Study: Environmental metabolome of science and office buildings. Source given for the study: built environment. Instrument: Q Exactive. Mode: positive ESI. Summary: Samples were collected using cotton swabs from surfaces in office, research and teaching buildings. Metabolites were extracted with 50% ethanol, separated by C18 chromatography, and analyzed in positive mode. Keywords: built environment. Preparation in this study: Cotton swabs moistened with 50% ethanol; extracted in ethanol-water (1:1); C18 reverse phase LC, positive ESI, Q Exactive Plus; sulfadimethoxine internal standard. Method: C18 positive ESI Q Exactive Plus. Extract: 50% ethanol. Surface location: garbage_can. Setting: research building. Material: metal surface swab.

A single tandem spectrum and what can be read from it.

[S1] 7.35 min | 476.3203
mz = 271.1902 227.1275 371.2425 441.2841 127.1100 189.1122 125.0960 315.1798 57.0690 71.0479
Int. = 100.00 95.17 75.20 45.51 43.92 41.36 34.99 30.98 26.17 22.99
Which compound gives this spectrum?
Losses from the precursor: H2O + NH3 to 441.2841. By mass alone: 125.0960 C8H13O+.
